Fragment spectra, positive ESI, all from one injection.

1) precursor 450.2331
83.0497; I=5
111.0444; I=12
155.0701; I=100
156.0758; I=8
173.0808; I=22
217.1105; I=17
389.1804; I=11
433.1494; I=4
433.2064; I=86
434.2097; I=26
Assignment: [M+NH4]+ of C20H32O10, probably 1,4,7,14,17,20-hexaoxacyclohexacosane-8,13,21,26-tetrone, O=C1CCCCC(=O)OCCOCCOC(=O)CCCCC(=O)OCCOCCO1. Likely class: Carboxylic acids and derivatives. Estimated probability 0.74. Retention 16 s.
Peak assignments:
  83.0497 = C5H7O+
  111.0444 = C6H7O2+
  389.1804 = C18H29O9+ loss of C2H7NO
  433.2064 = C20H33O10+ loss of NH3
Structure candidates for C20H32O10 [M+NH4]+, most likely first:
  1,4,7,14,17,20-hexaoxacyclohexacosane-8,13,21,26-tetrone, O=C1CCCCC(=O)OCCOCCOC(=O)CCCCC(=O)OCCOCCO1, p=0.74
  other, p=0.26

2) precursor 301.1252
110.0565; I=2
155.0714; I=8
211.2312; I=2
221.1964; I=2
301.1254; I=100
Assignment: Best ion formula, uncertain: C12H22NaO7+. A better scan would help confirm this. Estimated probability 0.77. Retention 16 s.

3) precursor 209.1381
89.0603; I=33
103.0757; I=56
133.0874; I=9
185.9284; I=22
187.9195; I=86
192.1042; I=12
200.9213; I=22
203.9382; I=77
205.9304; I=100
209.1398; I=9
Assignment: C9H21O5+; most likely C9H20O5 as [M+H]+. No structure assigned. Some main peaks are unassigned, so the spectrum may be mixed. Retention 16 s.

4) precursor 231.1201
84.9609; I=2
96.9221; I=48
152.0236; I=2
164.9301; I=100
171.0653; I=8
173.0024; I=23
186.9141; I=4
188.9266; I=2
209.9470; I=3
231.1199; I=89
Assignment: Best ion formula, uncertain: C9H20NaO5+. A better scan would help confirm this. Some main peaks are unassigned, so the spectrum may be mixed. Retention 17 s.

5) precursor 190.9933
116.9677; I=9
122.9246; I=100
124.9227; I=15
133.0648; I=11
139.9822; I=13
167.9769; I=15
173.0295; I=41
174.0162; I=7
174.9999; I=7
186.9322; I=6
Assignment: Reads as inorganic or metal-containing ion. A better scan would help confirm this. Estimated probability 0.78. Retention 17 s.

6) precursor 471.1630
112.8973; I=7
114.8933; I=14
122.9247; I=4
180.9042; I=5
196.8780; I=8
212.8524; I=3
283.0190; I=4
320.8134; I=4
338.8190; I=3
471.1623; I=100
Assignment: Ion formula C20H32KO10+; adduct and structure open. Another ion of the same compound would help confirm this. Retention 17 s.

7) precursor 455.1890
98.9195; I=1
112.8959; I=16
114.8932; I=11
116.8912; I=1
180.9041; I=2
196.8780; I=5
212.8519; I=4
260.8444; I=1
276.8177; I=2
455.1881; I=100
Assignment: Ion formula C20H32NaO10+; adduct and structure open. Another ion of the same compound would help confirm this. Retention 18 s.

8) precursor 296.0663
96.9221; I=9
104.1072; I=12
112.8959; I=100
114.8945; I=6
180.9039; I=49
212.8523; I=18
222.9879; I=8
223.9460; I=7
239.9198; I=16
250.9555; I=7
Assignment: Ion formula C8H20KNO6P+; adduct and structure open. A better scan would help confirm this. Some main peaks are unassigned, so the spectrum may be mixed. Retention 19 s.

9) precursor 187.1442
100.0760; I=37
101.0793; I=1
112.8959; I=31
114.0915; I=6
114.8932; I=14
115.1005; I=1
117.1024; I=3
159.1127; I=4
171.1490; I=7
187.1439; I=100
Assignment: Best ion formula, uncertain: C9H19N2O2+. Retention 19 s.

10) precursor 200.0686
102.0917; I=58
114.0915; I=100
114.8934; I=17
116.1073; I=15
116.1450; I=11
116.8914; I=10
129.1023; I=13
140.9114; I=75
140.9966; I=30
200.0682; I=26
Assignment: [M+K]+ of C7H15NO3, probably Carnitine, C[N+](C)(C)CC(O)CC(=O)O. Likely class: Organonitrogen compounds. Another ion of the same compound would help confirm this. Estimated probability 0.90. Retention 19 s.
Peak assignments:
  102.0917 = C5H12NO+ loss of C2H3KO2
  114.0915 = C6H12NO+ loss of CH3KO2
  116.1073 = C6H14NO+ loss of CHKO2
  140.9966 = C4H6KO3+ loss of C3H9N
  200.0682 = C7H15KNO3+ precursor

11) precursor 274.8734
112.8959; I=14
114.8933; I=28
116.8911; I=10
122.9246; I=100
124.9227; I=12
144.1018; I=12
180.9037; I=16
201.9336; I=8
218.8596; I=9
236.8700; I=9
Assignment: Reads as inorganic or metal-containing ion. Estimated probability 0.80. Retention 20 s.

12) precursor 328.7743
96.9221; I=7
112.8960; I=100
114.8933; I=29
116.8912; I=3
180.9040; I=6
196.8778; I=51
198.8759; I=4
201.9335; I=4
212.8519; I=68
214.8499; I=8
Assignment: Reads as inorganic or metal-containing ion. Estimated probability 0.80. Retention 20 s.

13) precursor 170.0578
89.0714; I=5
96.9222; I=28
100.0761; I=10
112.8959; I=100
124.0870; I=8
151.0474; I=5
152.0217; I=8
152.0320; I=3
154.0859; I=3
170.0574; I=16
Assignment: Best ion formula, uncertain: C9H9NNaO+. Another ion of the same compound would help confirm this. Some main peaks are unassigned, so the spectrum may be mixed. Retention 21 s.

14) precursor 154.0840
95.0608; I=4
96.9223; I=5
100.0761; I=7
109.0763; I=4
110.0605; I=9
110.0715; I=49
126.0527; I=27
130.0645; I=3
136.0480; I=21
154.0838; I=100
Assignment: Best ion formula, uncertain: C6H13NNaO2+. Estimated probability 0.72. Retention 22 s.
Peak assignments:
  100.0761 = C5H10NO+ loss of CH3NaO
  126.0527 = C4H9NNaO2+ loss of C2H4
  154.0838 = C6H13NNaO2+ precursor

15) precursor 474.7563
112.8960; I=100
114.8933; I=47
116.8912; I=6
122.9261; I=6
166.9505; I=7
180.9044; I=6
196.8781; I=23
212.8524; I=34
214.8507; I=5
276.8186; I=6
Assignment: Reads as inorganic or metal-containing ion. Estimated probability 0.80. Retention 22 s.

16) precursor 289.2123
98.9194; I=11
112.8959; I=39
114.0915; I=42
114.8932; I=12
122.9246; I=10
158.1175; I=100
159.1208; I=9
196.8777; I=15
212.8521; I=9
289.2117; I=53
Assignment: C14H29N2O4+; most likely C14H28N2O4 as [M+H]+. No structure assigned. Estimated probability 0.79. Retention 23 s.
Peak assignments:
  114.0915 = C6H12NO+
  158.1175 = C8H16NO2+
  289.2117 = C14H29N2O4+ precursor

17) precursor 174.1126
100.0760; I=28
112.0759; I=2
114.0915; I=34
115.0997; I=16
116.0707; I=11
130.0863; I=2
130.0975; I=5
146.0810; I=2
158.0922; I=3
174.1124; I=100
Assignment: C8H16NO3+; most likely C8H15NO3 as [M+H]+. No structure assigned. Estimated probability 0.73. Retention 23 s.
Peak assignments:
  100.0760 = C5H10NO+ loss of C3H6O2
  112.0759 = C6H10NO+ loss of C2H6O2
  114.0915 = C6H12NO+ loss of C2H4O2
  116.0707 = C5H10NO2+ loss of C3H6O
  130.0863 = C6H12NO2+ loss of C2H4O
  146.0810 = C6H12NO3+ loss of C2H4
  174.1124 = C8H16NO3+ precursor
Structure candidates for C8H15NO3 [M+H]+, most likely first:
  CC(=O)CC(C)NC(C)C(=O)O, p=0.13
  other, p=0.87

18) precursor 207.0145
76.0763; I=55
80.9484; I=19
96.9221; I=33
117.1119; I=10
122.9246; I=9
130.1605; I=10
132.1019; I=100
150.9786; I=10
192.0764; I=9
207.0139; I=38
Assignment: Unknown. Retention 23 s.

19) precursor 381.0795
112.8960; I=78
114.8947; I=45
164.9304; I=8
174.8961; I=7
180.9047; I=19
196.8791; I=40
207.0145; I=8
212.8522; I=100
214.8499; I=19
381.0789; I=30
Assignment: Reads as inorganic or metal-containing ion. Estimated probability 0.80. Retention 23 s.

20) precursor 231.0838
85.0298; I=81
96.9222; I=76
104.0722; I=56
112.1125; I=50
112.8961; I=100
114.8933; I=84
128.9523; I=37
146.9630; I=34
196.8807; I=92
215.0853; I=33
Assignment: Best ion formula, uncertain: C9H12N4NaO2+. Another ion of the same compound would help confirm this. Retention 25 s.

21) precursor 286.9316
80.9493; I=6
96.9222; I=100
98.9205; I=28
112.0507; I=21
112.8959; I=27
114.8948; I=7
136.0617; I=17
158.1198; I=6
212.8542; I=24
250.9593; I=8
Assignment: Reads as inorganic or metal-containing ion. Estimated probability 0.80. Retention 27 s.

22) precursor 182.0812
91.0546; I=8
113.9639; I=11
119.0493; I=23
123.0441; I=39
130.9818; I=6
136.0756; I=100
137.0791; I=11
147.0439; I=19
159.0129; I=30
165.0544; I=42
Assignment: [M+H]+ of C9H11NO3, probably Tyrosine, NC(Cc1ccc(O)cc1)C(=O)O. Likely class: Carboxylic acids and derivatives. Estimated probability 0.86. Retention 27 s.
Peak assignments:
  91.0546 = C7H7+ benzyl/tropylium
  119.0493 = C8H7O+ loss of CH5NO2
  123.0441 = C7H7O2+ loss of C2H5NO
  136.0756 = C8H10NO+ tyrosine immonium
  147.0439 = C9H7O2+ loss of H2O + NH3
  165.0544 = C9H9O3+ loss of NH3
Structure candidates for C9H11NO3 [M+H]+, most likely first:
  Tyrosine, NC(Cc1ccc(O)cc1)C(=O)O, p=0.86
  other, p=0.14

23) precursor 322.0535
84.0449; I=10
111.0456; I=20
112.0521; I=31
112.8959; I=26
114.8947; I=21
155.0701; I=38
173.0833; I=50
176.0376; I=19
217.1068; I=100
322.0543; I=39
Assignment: Best ion formula, uncertain: C10H13KN5O5+. Retention 27 s.

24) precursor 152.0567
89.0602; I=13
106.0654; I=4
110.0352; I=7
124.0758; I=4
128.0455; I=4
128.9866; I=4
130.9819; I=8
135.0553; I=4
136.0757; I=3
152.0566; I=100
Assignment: Ion formula C5H6N5O+; adduct and structure open. Retention 27 s.

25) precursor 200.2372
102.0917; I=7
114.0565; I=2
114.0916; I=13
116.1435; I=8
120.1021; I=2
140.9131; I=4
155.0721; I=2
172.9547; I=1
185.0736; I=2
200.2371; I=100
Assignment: Best ion formula, uncertain: C13H30N+. Retention 28 s.

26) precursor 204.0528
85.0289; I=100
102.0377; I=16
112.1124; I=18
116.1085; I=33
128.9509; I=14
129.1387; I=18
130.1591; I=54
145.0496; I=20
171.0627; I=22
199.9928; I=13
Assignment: Small ions: 85.0289 C4H5O2+. Retention 28 s.

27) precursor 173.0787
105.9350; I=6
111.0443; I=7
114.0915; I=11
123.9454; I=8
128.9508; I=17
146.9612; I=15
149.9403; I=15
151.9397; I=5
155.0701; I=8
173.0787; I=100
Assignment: Reads as inorganic or metal-containing ion. A better scan would help confirm this. Estimated probability 0.76. Retention 30 s.

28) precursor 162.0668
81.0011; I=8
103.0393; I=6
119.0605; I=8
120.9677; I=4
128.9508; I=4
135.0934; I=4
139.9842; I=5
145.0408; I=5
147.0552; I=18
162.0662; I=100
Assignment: C8H8N3O+; most likely C8H7N3O as [M+H]+. No structure assigned. Retention 30 s.

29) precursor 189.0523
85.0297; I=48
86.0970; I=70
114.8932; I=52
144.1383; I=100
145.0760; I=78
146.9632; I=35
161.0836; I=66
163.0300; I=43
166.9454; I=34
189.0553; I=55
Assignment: Small ions: 85.0297 C4H5O2+. Retention 31 s.

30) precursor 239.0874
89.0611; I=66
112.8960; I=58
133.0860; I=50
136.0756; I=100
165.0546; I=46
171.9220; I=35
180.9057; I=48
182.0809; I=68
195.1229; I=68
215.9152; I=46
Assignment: Not annotated. Retention 32 s.

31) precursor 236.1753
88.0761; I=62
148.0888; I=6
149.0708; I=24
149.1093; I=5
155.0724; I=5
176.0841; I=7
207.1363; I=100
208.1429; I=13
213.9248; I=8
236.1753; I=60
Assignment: Neutral losses: C2H4 to 208.1429. Small ions: 88.0761 C4H10NO+. Formula candidates: C13H22N3O+ (59% of fragment height). Retention 32 s.

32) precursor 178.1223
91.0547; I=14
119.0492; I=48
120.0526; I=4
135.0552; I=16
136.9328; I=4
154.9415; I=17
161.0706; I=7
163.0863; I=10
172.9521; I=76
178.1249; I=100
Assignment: Best ion formula, uncertain: C11H16NO+. Retention 32 s.

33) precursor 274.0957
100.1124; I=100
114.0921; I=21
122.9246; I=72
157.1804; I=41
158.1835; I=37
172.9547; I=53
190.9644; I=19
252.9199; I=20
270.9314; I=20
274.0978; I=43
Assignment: Small ions: 100.1124 C6H14N+. Retention 33 s.

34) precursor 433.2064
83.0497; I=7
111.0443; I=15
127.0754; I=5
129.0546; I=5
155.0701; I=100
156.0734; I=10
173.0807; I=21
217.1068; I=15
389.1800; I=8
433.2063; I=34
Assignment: Tentatively 1,4,7,14,17,20-hexaoxacyclohexacosane-8,13,21,26-tetrone, O=C1CCCCC(=O)OCCOCCOC(=O)CCCCC(=O)OCCOCCO1 (C20H32O10, [M+H]+). Likely class: Carboxylic acids and derivatives. Estimated probability 0.67. Retention 34 s.
Peak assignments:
  83.0497 = C5H7O+
  111.0443 = C6H7O2+
  127.0754 = C7H11O2+
  129.0546 = C6H9O3+
  217.1068 = C10H17O5+
  389.1800 = C18H29O9+ loss of C2H4O
  433.2063 = C20H33O10+ precursor
Structure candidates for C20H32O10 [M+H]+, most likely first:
  1,4,7,14,17,20-hexaoxacyclohexacosane-8,13,21,26-tetrone, O=C1CCCCC(=O)OCCOCCOC(=O)CCCCC(=O)OCCOCCO1, p=0.67
  other, p=0.33

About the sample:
Sample origin: Homo sapiens
Acquired on: Q Exactive
Preparation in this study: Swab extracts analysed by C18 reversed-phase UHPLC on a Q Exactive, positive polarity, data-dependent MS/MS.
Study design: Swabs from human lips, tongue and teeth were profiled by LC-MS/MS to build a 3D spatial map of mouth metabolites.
Method: C18 RP-UHPLC, Q Exactive, positive mode
Material: mouth swab
Title: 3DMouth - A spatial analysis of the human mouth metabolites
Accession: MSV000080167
